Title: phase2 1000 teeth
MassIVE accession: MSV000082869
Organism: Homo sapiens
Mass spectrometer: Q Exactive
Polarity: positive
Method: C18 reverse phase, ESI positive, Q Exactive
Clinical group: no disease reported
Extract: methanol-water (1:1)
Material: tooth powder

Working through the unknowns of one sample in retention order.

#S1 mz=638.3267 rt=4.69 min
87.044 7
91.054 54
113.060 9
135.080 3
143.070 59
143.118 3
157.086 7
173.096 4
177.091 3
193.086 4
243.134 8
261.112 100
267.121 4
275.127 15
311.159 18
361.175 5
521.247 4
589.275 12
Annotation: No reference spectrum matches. No formula scored well. Fragments with one fitting formula: 91.054 C7H7+, 87.044 C4H7O2+.

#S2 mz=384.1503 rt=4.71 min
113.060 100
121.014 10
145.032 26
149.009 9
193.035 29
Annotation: Best ion formula, uncertain: C14H26NO11+. (p = 0.52).
Assigned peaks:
  113.060: C6H9O2+
  121.014: C3H5O5+
  149.009: C4H5O6+
  193.035: C6H9O7+

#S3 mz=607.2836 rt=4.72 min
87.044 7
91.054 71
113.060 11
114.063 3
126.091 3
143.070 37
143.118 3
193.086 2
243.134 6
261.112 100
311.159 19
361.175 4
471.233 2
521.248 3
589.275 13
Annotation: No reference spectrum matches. Ranked ion formulas (unconfirmed): C30H43N2O11+, score 0.23. Precursor loses H2O to 589.275. Fragments with one fitting formula: 91.054 C7H7+, 87.044 C4H7O2+.

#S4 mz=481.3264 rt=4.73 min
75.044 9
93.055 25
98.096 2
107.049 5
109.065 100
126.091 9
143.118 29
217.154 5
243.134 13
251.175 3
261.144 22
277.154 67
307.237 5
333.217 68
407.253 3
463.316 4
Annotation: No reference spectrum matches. Ranked ion formulas (unconfirmed): C26H45N2O6+, score 0.67. The first would be C26H44N2O6 as [M+H]+. Assuming C26H45N2O6+: fragments: 463.316 C26H43N2O5+, 333.217 C19H29N2O3+, 307.237 C18H31N2O2+, 277.154 C15H21N2O3+, 261.144 C11H21N2O5+, 243.134 C11H19N2O4+, 217.154 C10H21N2O3+, 143.118 C7H15N2O+, 126.091 C7H12NO+, 109.065 C7H9O+, 107.049 C7H7O+, 93.055 C3H9O3+, 75.044 C3H7O2+.

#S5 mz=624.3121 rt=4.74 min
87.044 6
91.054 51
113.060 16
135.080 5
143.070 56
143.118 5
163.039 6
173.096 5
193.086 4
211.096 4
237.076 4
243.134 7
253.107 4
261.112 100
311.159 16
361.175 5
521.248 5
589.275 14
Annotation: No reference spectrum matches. No formula scored well. Precursor loses H2O + NH3 to 589.275. Fragments with one fitting formula: 91.054 C7H7+, 87.044 C4H7O2+.

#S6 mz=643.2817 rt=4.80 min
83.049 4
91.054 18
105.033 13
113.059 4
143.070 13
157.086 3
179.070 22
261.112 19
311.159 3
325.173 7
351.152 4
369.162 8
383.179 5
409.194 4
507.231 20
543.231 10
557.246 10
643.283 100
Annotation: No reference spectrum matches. No formula scored well. Fragments with one fitting formula: 91.054 C7H7+.

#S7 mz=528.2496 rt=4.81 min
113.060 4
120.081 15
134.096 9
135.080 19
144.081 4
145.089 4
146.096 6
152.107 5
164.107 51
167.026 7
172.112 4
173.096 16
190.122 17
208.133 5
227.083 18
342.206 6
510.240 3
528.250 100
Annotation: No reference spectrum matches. Ranked ion formulas (unconfirmed): C29H39NO6P+, score 0.66. The first would be C29H38NO6P as [M+H]+. Assuming C29H39NO6P+: peaks explained: 510.240 C29H37NO5P+, 342.206 C21H28NO3+, 227.083 C11H16O3P+, 208.133 C12H18NO2+, 190.122 C12H16NO+, 173.096 C12H13O+, 172.112 C12H14N+, 164.107 C10H14NO+, 152.107 C9H14NO+, 146.096 C10H12N+, 144.081 C10H10N+, 135.080 C9H11O+, 134.096 C9H12N+, 120.081 C8H10N+, 113.060 C6H9O2+.

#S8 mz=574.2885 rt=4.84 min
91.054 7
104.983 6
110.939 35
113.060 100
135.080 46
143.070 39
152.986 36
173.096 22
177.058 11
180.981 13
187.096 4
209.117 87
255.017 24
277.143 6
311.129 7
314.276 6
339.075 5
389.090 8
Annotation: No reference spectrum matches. Ranked ion formulas (unconfirmed): C26H50KNO8P+, score 0.09. Fragments with one fitting formula: 91.054 C7H7+.
